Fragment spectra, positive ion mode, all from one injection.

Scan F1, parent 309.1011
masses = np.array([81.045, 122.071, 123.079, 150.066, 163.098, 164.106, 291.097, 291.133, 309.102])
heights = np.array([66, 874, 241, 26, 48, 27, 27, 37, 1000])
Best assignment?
[M+H]+ of C13H16N4O3S; best candidate, uncertain: cycotiamine, CC(=C1CCOC(=O)S1)N(C=O)Cc1cnc(C)nc1N. (p = 0.53). Eluted at 0.7 min.
Chance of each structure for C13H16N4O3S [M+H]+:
- cycotiamine, CC(=C1CCOC(=O)S1)N(C=O)Cc1cnc(C)nc1N: 0.53
- not listed: 0.47
Annotated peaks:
- m/z 309.102 precursor
- m/z 163.098 C8H11N4+ (loss of C5H6O3S)
- m/z 123.079 C6H9N3+•
- m/z 122.071 C6H8N3+ (loss of C7H9NO3S)
- m/z 81.045 C4H5N2+

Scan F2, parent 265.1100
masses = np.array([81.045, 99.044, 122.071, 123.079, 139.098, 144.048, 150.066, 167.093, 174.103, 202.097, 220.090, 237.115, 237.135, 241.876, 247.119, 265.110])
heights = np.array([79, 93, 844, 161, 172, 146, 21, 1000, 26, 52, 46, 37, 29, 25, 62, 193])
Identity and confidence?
Small ions: 139.098 C6H11N4+, 122.071 C6H8N3+, 99.044 C5H7O2+, 81.045 C4H5N2+. Eluted at 0.7 min.

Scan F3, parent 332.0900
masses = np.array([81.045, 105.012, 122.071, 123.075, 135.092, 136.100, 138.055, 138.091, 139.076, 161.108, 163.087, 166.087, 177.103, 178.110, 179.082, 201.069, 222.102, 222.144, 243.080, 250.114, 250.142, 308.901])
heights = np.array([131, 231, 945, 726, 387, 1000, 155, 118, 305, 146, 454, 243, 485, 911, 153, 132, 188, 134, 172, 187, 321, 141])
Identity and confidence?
Small ions: 166.087 C9H12NO2+, 161.108 C10H13N2+, 139.076 C8H11O2+, 138.091 C8H12NO+, 138.055 C7H8NO2+, 135.092 C8H11N2+, 122.071 C6H8N3+, 81.045 C4H5N2+. Eluted at 0.9 min.

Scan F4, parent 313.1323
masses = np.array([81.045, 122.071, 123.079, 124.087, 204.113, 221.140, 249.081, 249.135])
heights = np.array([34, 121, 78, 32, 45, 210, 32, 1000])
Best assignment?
Ranked ion formulas (unconfirmed): C13H21N4O3S+, score 0.11. Small ions: 122.071 C6H8N3+. Eluted at 0.9 min.

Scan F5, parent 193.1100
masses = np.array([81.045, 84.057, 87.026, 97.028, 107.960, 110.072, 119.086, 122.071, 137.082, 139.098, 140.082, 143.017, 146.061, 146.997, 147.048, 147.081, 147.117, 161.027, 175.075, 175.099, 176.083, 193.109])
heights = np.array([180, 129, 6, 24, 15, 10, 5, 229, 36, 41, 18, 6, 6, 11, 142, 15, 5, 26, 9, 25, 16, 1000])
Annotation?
Precursor loses H2O to 175.099. Small ions: 140.082 C6H10N3O+, 139.098 C6H11N4+, 137.082 C6H9N4+, 122.071 C6H8N3+, 81.045 C4H5N2+. Eluted at 0.9 min.

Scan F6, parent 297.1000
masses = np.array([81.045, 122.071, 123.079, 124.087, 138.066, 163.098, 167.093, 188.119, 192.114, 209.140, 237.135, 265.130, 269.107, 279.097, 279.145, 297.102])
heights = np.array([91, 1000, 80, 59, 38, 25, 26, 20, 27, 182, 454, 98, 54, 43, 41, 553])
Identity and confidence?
Small ions: 124.087 C6H10N3+, 122.071 C6H8N3+, 81.045 C4H5N2+. Eluted at 1.0 min.

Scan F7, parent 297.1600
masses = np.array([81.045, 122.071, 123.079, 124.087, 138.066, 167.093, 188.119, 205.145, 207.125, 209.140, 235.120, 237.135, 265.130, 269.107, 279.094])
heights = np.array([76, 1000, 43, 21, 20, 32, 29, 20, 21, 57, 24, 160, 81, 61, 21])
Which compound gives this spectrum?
Small ions: 122.071 C6H8N3+, 81.045 C4H5N2+. Eluted at 1.1 min.

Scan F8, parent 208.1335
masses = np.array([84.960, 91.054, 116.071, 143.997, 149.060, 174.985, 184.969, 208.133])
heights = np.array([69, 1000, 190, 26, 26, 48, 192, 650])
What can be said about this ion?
C12H18NO2+; most likely C12H18NO2 as [M]+. No structure assigned. (p = 0.75). Eluted at 1.9 min.
Chance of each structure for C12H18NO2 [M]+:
- CC(=O)OC[N+](C)(C)Cc1ccccc1 (in silico): 0.18
- not listed: 0.82
Annotated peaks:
- m/z 208.133 precursor
- m/z 116.071 C5H10NO2+ (loss of C7H8)
- m/z 91.054 C7H7+ (loss of C5H11NO2)

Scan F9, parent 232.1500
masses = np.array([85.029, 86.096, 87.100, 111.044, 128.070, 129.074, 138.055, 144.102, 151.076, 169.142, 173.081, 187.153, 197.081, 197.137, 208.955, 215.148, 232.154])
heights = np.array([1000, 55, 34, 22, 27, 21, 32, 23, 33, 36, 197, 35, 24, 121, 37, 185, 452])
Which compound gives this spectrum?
No confident match or formula. Eluted at 2.0 min.

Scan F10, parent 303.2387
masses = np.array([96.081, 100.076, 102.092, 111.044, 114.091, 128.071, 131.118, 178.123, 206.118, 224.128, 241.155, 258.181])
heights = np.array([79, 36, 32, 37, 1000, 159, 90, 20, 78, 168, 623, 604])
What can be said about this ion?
Ranked ion formulas (unconfirmed): C14H31N4O3+, score 0.27. Precursor loses C2H7N to 258.181. Small ions: 131.118 C6H15N2O+, 128.071 C6H10NO2+, 114.091 C6H12NO+, 96.081 C6H10N+. Eluted at 2.0 min.

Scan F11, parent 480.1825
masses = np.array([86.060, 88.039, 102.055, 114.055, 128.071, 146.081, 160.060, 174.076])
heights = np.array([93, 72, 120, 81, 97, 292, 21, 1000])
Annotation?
Ranked ion formulas (unconfirmed): C18H30N3O12+, score 0.84. If right, neutral C18H29N3O12, [M+H]+. Assuming C18H30N3O12+: main product ions: 174.076 C7H12NO4+, 146.081 C6H12NO3+, 128.071 C6H10NO2+, 114.055 C5H8NO2+, 102.055 C4H8NO2+, 88.039 C3H6NO2+, 86.060 C4H8NO+. Eluted at 2.2 min.

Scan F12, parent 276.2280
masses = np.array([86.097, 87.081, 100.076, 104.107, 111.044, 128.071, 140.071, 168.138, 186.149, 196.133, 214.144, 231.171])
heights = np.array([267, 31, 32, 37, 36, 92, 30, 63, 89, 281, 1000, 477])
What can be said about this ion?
Ranked ion formulas (unconfirmed): C13H30N3O3+, score 0.26. Precursor loses C2H7N to 231.171. Small ions: 168.138 C10H18NO+, 86.097 C5H12N+. Eluted at 2.2 min.

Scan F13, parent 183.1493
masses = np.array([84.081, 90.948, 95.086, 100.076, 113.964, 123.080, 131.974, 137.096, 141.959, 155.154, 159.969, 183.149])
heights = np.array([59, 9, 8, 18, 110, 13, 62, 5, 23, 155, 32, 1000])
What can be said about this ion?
Precursor loses CO to 155.154. Small ions: 155.154 C9H19N2+, 123.080 C8H11O+, 100.076 C5H10NO+, 95.086 C7H11+, 84.081 C5H10N+. Eluted at 2.4 min.

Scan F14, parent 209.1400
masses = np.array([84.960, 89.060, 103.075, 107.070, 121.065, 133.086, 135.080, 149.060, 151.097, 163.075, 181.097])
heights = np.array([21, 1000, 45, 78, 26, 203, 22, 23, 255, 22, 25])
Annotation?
Small ions: 151.097 C6H15O4+, 133.086 C6H13O3+, 107.070 C4H11O3+, 89.060 C4H9O2+. Eluted at 2.4 min.

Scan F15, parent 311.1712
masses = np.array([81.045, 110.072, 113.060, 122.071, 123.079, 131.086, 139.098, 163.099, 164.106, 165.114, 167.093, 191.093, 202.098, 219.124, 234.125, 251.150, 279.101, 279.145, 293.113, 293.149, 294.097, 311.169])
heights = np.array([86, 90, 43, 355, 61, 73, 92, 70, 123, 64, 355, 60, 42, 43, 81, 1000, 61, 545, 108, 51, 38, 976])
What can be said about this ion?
Ranked ion formulas (unconfirmed): C14H23N4O4+, score 0.41. Precursor loses CH4O to 279.145, C2H4O2 to 251.150. Small ions: 167.093 C7H11N4O+, 165.114 C8H13N4+, 139.098 C6H11N4+, 122.071 C6H8N3+, 110.072 C5H8N3+, 81.045 C4H5N2+. Eluted at 2.5 min.

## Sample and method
Organism or sample type: Pseudo-nitzschia multiseries
Mass spectrometer: Q-Exactive
Sample: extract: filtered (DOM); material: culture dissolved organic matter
Title: Pseudonitzschia Metabolomes
